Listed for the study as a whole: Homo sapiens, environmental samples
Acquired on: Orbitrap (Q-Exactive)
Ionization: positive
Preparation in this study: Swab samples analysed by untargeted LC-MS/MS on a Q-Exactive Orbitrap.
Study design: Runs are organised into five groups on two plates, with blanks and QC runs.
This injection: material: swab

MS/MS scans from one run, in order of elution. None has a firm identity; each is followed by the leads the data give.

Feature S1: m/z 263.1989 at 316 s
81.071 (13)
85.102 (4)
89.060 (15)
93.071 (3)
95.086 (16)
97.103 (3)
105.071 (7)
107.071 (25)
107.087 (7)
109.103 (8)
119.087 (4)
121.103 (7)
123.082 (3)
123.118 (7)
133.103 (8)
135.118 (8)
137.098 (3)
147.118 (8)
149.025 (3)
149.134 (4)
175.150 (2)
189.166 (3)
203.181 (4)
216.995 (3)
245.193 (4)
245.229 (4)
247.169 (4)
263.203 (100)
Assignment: Fragments with one fitting formula: 95.086 C7H11+, 89.060 C4H9O2+.

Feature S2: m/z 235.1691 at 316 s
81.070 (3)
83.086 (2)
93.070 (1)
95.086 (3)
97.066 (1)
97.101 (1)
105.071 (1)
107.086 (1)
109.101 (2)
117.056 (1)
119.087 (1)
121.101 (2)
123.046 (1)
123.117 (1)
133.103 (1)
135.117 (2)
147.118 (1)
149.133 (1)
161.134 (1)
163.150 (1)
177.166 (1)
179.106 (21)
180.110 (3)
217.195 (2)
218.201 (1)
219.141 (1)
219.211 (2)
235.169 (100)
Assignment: Ion C15H23O2+, likely [M+H]+ of C15H22O2; structure open. Confidence 0.74.
Peak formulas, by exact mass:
- 235.169: precursor
- 179.106: C11H15O2+ (loss of C4H8)
- 149.133: C11H17+ (loss of C4H6O2)
- 135.117: C10H15+ (loss of C5H8O2)
- 123.117: C9H15+ (loss of C6H8O2)
- 121.101: C9H13+ (loss of C6H10O2)
- 109.101: C8H13+ (loss of C7H10O2)
- 107.086: C8H11+ (loss of C7H12O2)
- 97.101: C7H13+ (loss of C8H10O2)
- 95.086: C7H11+ (loss of C8H12O2)
- 93.070: C7H9+ (loss of C8H14O2)
- 83.086: C6H11+ (loss of C9H12O2)
- 81.070: C6H9+ (loss of C9H14O2)

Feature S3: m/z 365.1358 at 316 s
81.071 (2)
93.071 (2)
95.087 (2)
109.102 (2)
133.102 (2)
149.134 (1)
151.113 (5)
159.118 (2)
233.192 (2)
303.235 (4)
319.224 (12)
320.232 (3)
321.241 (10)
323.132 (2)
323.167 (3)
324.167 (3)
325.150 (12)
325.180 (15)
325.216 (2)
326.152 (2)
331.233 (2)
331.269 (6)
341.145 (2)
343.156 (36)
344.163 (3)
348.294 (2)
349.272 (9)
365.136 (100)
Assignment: Ion formula C20H22NaO5+; adduct and structure open. This scan alone may not settle the call.

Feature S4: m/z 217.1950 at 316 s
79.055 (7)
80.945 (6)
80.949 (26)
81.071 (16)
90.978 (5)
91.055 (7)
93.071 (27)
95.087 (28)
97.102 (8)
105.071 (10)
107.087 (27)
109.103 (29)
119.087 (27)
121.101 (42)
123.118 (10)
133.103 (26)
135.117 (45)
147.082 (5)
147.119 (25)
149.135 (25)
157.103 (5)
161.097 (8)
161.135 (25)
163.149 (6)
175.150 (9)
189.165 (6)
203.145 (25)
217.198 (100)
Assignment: The ion at 109.103 would be the monomer if this is a proton-bound dimer. Neutral losses: C2H4 to 189.165, C3H6 to 175.150. Fragments with one fitting formula: 135.117 C10H15+, 121.101 C9H13+.

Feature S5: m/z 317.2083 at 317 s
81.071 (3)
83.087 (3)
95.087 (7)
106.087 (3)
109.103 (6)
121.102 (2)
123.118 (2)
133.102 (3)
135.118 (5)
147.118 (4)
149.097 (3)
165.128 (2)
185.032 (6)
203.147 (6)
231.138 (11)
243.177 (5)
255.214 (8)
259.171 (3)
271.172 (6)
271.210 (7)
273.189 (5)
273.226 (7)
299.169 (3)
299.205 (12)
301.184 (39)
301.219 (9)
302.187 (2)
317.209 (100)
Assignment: Best ion formula, uncertain: C18H30NaO3+. This scan alone may not settle the call.

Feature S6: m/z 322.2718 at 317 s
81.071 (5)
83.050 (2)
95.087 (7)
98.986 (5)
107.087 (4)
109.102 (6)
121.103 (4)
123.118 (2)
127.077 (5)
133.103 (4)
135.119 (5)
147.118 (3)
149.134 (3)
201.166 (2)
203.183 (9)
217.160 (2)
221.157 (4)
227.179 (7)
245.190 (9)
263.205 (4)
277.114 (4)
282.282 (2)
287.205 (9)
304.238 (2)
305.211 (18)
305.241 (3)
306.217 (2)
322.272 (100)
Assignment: Ion formula C18H37NNaO2+; adduct and structure open. Another ion of the same compound would help confirm this.

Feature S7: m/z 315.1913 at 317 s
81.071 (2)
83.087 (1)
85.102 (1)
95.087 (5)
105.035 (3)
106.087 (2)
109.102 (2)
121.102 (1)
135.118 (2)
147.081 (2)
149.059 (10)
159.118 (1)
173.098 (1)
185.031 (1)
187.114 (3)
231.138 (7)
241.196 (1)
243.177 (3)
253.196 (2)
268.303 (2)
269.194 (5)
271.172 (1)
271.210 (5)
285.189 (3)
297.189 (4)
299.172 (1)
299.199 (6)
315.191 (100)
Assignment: Fragments with one fitting formula: 106.087 C4H12NO2+.

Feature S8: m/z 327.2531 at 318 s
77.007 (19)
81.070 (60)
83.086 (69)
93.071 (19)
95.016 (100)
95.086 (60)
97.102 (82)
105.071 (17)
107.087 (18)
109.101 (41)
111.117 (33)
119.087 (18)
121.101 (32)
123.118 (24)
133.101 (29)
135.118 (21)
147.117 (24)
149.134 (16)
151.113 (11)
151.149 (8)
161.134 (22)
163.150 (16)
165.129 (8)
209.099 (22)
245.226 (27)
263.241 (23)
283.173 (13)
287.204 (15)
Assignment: Best ion formula, uncertain: C19H35O4+. Confidence 0.79.
Peak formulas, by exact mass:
- 245.226: C18H29+ (loss of CH6O4)
- 165.129: C11H17O+ (loss of C8H18O3)
- 151.149: C11H19+ (loss of C8H16O4)
- 151.113: C10H15O+ (loss of C9H20O3)
- 147.117: C11H15+ (loss of C8H20O4)
- 135.118: C10H15+ (loss of C9H20O4)
- 133.101: C10H13+ (loss of C9H22O4)
- 123.118: C9H15+
- 121.101: C9H13+
- 119.087: C9H11+
- 111.117: C8H15+
- 109.101: C8H13+
- 107.087: C8H11+
- 105.071: C8H9+
- 97.102: C7H13+
- 95.086: C7H11+
- 93.071: C7H9+
- 83.086: C6H11+
- 81.070: C6H9+

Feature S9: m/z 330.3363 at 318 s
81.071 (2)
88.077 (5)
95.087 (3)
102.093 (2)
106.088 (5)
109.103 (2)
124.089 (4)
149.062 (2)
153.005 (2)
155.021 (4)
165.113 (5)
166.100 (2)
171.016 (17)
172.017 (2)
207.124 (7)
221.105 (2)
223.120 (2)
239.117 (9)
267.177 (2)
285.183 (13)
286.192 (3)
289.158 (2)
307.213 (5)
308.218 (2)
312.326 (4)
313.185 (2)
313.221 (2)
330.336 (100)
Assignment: Best ion formula, uncertain: C20H44NO2+.

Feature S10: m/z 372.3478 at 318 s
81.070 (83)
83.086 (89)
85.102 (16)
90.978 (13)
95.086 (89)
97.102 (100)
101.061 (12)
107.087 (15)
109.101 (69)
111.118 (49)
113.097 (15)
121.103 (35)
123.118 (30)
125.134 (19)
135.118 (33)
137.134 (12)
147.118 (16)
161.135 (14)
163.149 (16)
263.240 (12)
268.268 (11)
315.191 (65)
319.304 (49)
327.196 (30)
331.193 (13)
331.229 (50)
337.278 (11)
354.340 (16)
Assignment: Best ion formula, uncertain: C22H46NO3+. Confidence 0.77.
Peak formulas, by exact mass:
- 163.149: C12H19+
- 147.118: C11H15+
- 135.118: C10H15+
- 125.134: C9H17+
- 123.118: C9H15+
- 121.103: C9H13+
- 113.097: C7H13O+
- 111.118: C8H15+
- 109.101: C8H13+
- 107.087: C8H11+
- 101.061: C5H9O2+
- 97.102: C7H13+
- 95.086: C7H11+
- 85.102: C6H13+
- 83.086: C6H11+
- 81.070: C6H9+

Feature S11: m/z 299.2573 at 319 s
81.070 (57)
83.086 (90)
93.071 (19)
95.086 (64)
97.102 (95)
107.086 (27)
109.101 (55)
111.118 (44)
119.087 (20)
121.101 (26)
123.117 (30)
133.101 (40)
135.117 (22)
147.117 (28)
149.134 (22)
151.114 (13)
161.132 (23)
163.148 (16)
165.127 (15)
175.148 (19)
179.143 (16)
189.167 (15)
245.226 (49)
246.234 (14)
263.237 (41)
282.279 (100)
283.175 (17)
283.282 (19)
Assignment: Ion C18H35O3+, likely [M+H]+ of C18H34O3; structure open. Confidence 0.79.
Peak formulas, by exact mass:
- 163.148: C12H19+ (loss of C6H16O3)
- 161.132: C12H17+ (loss of C6H18O3)
- 147.117: C11H15+ (loss of C7H20O3)
- 135.117: C10H15+ (loss of C8H20O3)
- 133.101: C10H13+ (loss of C8H22O3)
- 123.117: C9H15+ (loss of C9H20O3)
- 121.101: C9H13+ (loss of C9H22O3)
- 109.101: C8H13+ (loss of C10H22O3)
- 107.086: C8H11+ (loss of C10H24O3)
- 97.102: C7H13+
- 95.086: C7H11+
- 83.086: C6H11+
- 81.070: C6H9+
Chance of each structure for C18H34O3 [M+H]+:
- FA 18:1+1O, CCCCCCCCC1OC1CCCCCCCC(=O)O 0.30
- 10-Oxooctadecanoic acid, CCCCCCCCC(=O)CCCCCCCCC(=O)O 0.05
- 12-Oxooctadecanoic acid, CCCCCCC(=O)CCCCCCCCCCC(=O)O 0.04
- something else 0.61

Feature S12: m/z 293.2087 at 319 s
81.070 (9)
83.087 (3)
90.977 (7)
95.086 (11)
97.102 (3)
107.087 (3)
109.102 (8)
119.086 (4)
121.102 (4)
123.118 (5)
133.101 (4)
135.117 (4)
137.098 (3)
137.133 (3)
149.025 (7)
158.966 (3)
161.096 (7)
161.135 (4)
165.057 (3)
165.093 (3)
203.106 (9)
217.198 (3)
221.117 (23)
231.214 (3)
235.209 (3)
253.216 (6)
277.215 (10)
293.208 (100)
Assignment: Ion formula C16H30NaO3+; adduct and structure open. Another ion of the same compound would help confirm this.

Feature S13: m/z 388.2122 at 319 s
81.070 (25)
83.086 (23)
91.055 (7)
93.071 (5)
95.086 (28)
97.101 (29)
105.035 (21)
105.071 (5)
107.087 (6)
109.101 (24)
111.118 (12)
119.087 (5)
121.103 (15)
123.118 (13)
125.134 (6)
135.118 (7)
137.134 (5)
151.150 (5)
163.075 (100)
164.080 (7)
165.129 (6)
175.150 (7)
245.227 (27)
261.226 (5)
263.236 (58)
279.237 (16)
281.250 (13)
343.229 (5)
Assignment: Ion formula C22H30NO5+; adduct and structure open. This scan alone may not settle the call. Confidence 0.96.
Peak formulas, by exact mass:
- 175.150: C13H19+
- 163.075: C10H11O2+
- 137.134: C10H17+
- 135.118: C10H15+
- 125.134: C9H17+
- 123.118: C9H15+
- 119.087: C9H11+
- 111.118: C8H15+
- 109.101: C8H13+
- 107.087: C8H11+
- 105.071: C8H9+
- 105.035: C7H5O+
- 97.101: C7H13+
- 95.086: C7H11+
- 93.071: C7H9+
- 91.055: C7H7+
- 83.086: C6H11+
- 81.070: C6H9+

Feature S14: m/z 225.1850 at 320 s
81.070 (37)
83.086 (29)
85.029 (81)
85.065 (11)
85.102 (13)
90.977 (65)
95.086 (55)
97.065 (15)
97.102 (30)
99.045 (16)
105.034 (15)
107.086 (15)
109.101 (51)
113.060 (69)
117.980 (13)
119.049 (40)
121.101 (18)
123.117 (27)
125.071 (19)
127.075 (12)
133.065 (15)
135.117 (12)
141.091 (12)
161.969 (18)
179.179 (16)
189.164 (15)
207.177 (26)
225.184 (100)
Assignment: Best ion formula, uncertain: C14H25O2+. Confidence 0.81.
Peak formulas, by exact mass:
- 225.184: precursor
- 189.164: C14H21+ (loss of 2 H2O)
- 179.179: C13H23+ (loss of CH2O2)
- 141.091: C8H13O2+ (loss of C6H12)
- 135.117: C10H15+ (loss of C4H10O2)
- 127.075: C7H11O2+ (loss of C7H14)
- 123.117: C9H15+ (loss of C5H10O2)
- 121.101: C9H13+ (loss of C5H12O2)
- 113.060: C6H9O2+ (loss of C8H16)
- 109.101: C8H13+ (loss of C6H12O2)
- 107.086: C8H11+ (loss of C6H14O2)
- 97.102: C7H13+ (loss of C7H12O2)
- 97.065: C6H9O+ (loss of C8H16O)
- 95.086: C7H11+ (loss of C7H14O2)
- 85.102: C6H13+ (loss of C8H12O2)
- 85.065: C5H9O+ (loss of C9H16O)
- 85.029: C4H5O2+ (loss of C10H20)
- 83.086: C6H11+ (loss of C8H14O2)
- 81.070: C6H9+ (loss of C8H16O2)

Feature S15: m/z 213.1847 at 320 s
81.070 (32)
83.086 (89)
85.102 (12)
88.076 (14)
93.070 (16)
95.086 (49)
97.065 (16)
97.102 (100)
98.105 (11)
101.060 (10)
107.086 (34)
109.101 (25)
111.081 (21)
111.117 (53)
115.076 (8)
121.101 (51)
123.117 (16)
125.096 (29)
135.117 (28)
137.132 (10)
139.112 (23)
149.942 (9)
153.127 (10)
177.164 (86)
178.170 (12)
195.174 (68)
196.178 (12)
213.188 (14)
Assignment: Tentatively delta-Tridecalactone, CCCCCCCCC1CCCC(=O)O1 or a related isomer (C13H24O2, [M+H]+). Class: Lactones. Confidence 0.59.
Peak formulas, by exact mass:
- 213.188: precursor
- 195.174: C13H23O+ (loss of H2O)
- 177.164: C13H21+ (loss of 2 H2O)
- 153.127: C10H17O+ (loss of C3H8O)
- 139.112: C9H15O+ (loss of C4H10O)
- 137.132: C10H17+ (loss of C3H8O2)
- 135.117: C10H15+ (loss of C3H10O2)
- 125.096: C8H13O+ (loss of C5H12O)
- 123.117: C9H15+ (loss of C4H10O2)
- 115.076: C6H11O2+ (loss of C7H14)
- 111.117: C8H15+ (loss of C5H10O2)
- 111.081: C7H11O+ (loss of C6H14O)
- 109.101: C8H13+ (loss of C5H12O2)
- 107.086: C8H11+ (loss of C5H14O2)
- 101.060: C5H9O2+ (loss of C8H16)
- 97.102: C7H13+ (loss of C6H12O2)
- 97.065: C6H9O+ (loss of C7H16O)
- 95.086: C7H11+ (loss of C6H14O2)
- 93.070: C7H9+ (loss of C6H16O2)
- 85.102: C6H13+ (loss of C7H12O2)
- 83.086: C6H11+ (loss of C7H14O2)
- 81.070: C6H9+ (loss of C7H16O2)

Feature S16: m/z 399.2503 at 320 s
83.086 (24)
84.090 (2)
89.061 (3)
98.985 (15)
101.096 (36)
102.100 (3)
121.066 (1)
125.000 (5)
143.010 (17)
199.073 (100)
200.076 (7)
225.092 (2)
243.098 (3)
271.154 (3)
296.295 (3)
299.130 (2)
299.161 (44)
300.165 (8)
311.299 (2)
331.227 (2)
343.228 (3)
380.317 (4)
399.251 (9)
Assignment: Likely Tri(butoxyethyl)phosphate, CCCCOCCOP(=O)(OCCOCCCC)OCCOCCCC (C18H39O7P, [M+H]+). Class: Organic phosphoric acids and derivatives. Confidence 0.89.
Peak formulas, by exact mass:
- 399.251: precursor
- 199.073: C6H16O5P+
- 143.010: C2H8O5P+
- 125.000: C2H6O4P+
- 101.096: C6H13O+ (piece *CCOCCCC)
- 98.985: H4O4P+
- 83.086: C6H11+
Chance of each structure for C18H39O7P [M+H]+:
- Tri(butoxyethyl)phosphate, CCCCOCCOP(=O)(OCCOCCCC)OCCOCCCC 0.89
- something else 0.11

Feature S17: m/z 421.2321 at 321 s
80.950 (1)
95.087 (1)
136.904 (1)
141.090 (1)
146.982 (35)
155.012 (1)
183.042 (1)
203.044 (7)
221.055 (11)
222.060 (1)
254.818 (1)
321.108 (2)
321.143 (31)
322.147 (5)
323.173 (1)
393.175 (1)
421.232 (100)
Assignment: Ion C18H39NaO7P+, likely [M+Na]+ of C18H39O7P; structure open.

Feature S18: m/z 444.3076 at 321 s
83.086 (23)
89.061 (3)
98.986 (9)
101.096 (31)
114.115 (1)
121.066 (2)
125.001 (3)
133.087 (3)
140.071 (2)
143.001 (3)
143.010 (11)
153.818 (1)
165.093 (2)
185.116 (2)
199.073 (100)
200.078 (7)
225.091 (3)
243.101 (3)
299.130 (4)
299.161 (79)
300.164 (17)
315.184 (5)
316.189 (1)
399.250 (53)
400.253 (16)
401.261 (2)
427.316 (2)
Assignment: Ion C20H47NO7P+, likely [M+NH4]+ of C20H43O7P; structure open. Confidence 0.85.
Peak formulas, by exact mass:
- 199.073: C6H16O5P+
- 143.010: C2H8O5P+
- 101.096: C6H13O+
- 83.086: C6H11+
Chance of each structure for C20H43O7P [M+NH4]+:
- CCCCCCOCCOP(=O)(OCCOCCCC)OCCOCCCC (in silico) 0.10
- something else 0.90

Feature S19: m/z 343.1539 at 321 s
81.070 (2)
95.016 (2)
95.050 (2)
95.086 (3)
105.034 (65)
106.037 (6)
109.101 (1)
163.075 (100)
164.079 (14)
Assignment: [M+H]+ of C20H22O5; best candidate, uncertain: Di(propylene glycol) dibenzoate, CC(COCC(C)OC(=O)c1ccccc1)OC(=O)c1ccccc1. Class: Benzene and substituted derivatives. Confidence 0.61.
Peak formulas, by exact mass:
- 163.075: C10H11O2+ (loss of C10H12O3)
- 105.034: C7H5O+
Chance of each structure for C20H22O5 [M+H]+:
- Di(propylene glycol) dibenzoate, CC(COCC(C)OC(=O)c1ccccc1)OC(=O)c1ccccc1 0.61
- 2-(2-benzoyloxypropoxy)propyl benzoate, CC(COC(=O)c1ccccc1)OCC(C)OC(=O)c1ccccc1 0.11
- 3-(3-benzoyloxypropoxy)propyl benzoate, O=C(OCCCOCCCOC(=O)c1ccccc1)c1ccccc1 0.10
- 2-(1-benzoyloxypropan-2-yloxy)propyl benzoate, CC(COC(=O)c1ccccc1)OC(C)COC(=O)c1ccccc1 0.09
- something else 0.09
